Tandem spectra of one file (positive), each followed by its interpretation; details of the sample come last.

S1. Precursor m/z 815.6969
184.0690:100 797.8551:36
Ion formula probably C47H96N2O6P+. RT = 4187 s

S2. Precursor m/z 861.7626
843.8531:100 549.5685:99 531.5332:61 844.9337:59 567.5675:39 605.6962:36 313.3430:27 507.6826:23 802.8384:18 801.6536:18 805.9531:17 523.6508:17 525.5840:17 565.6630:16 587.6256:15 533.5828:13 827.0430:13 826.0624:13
Ion formula probably C53H101N2O6+. Another ion of the same compound would help confirm this. RT = 4190 s

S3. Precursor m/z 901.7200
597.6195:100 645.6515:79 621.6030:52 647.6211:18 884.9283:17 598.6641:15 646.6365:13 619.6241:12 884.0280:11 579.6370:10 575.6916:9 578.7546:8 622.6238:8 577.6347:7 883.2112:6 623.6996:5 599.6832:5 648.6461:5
Ion formula probably C57H98NaO6+. RT = 4191 s.
Fragment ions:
- 597.6195 = C39H81O3+

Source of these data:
Source: Mus musculus; MERS coronavirus
MS platform: LTQ Orbitrap Velos
Study design: Lipidomics of lungs from hDPP4 transgenic mice infected with mouse-adapted icMERS-CoV at two doses, compared with mock-infected controls, sampled on days 2, 4 and 7. The study is part of a multi-omics compendium of host responses to viral infection.
Sample: strain: C57BL/6J-hDPP4; treatment: icMERS-CoV MA1 infection, 5x10^6 pfu; dose: 5x10^6 pfu; time: day 7; method: lipidomics LC-MS/MS positive mode, LTQ Orbitrap Velos, HSS T3; material: lung
Study: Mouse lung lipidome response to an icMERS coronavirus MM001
